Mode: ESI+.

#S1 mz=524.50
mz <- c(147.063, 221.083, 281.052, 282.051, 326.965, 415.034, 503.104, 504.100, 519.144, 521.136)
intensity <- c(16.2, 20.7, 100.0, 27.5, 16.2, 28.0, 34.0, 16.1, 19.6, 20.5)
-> Reads as siloxane background ion. Observed at 181 s.

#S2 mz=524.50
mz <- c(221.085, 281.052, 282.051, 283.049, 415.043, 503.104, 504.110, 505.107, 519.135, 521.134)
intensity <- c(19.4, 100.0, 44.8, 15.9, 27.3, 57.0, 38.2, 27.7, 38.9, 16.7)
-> Reads as siloxane background ion. Observed at 183 s.

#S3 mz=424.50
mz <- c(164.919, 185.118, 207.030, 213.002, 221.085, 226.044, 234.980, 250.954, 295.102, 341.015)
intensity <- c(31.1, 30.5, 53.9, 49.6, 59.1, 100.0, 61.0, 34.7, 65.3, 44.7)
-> Reads as siloxane background ion. This scan alone may not settle the call. Observed at 180 s.

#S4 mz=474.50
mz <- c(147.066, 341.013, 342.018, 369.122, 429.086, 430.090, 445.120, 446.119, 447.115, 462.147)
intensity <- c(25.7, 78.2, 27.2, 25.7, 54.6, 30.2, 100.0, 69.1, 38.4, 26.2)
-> Reads as siloxane background ion. This scan alone may not settle the call. Observed at 181 s.

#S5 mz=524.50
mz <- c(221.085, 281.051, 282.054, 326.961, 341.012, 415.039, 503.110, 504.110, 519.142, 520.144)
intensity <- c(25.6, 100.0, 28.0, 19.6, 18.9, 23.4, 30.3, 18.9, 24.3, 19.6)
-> Reads as siloxane background ion. Observed at 180 s.

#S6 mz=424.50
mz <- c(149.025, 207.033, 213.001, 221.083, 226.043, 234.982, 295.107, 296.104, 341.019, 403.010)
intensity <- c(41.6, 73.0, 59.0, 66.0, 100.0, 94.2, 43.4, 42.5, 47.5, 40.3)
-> Reads as siloxane background ion. This scan alone may not settle the call. Observed at 182 s.

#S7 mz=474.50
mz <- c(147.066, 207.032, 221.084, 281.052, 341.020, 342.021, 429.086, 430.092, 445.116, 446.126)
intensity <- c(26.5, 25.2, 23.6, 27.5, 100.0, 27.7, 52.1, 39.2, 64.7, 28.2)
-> Reads as siloxane background ion. This scan alone may not settle the call. Observed at 180 s.

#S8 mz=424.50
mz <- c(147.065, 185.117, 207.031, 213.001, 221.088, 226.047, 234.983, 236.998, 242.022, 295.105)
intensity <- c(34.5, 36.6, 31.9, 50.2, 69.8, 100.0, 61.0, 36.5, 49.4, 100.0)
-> Reads as siloxane background ion. This scan alone may not settle the call. Observed at 181 s.

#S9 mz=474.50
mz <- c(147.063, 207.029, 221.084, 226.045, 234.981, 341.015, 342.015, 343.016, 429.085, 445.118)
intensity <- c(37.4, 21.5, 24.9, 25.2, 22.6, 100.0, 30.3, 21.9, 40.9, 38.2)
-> Reads as siloxane background ion. This scan alone may not settle the call. Observed at 182 s.

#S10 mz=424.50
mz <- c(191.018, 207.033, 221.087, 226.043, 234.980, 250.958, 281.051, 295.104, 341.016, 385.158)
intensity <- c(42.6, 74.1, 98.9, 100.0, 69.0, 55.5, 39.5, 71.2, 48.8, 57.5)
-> Reads as siloxane background ion. This scan alone may not settle the call. Observed at 180 s.

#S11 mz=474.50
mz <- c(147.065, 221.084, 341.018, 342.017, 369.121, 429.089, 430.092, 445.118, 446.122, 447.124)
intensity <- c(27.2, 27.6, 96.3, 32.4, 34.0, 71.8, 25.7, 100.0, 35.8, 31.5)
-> Reads as siloxane background ion. This scan alone may not settle the call. Observed at 183 s.

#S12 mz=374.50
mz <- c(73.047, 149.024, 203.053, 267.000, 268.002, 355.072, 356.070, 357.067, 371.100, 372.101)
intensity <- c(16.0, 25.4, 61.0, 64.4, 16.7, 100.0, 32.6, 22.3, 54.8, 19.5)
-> Reads as siloxane background ion. This scan alone may not settle the call. Observed at 183 s.

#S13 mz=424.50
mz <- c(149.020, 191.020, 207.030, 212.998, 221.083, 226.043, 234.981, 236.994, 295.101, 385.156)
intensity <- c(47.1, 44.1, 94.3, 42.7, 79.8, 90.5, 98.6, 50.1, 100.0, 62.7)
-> Reads as siloxane background ion. This scan alone may not settle the call. Observed at 183 s.

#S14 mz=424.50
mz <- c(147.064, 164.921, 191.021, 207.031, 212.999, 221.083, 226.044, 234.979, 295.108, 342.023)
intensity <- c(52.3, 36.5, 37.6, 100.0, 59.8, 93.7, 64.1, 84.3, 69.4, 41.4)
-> Reads as siloxane background ion. This scan alone may not settle the call. Observed at 182 s.

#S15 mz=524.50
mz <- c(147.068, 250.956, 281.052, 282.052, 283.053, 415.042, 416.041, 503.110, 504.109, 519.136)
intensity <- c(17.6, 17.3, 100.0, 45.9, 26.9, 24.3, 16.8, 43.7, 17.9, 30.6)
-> Reads as siloxane background ion. Observed at 179 s.

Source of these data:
Species: Homo sapiens
MS platform: TripleTOF 5600+
Study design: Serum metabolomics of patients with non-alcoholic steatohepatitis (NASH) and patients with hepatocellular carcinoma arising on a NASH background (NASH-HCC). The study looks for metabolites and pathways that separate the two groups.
Run details: clinical group: NASH with hepatocellular carcinoma; method: SWATH positive mode; material: serum
Project: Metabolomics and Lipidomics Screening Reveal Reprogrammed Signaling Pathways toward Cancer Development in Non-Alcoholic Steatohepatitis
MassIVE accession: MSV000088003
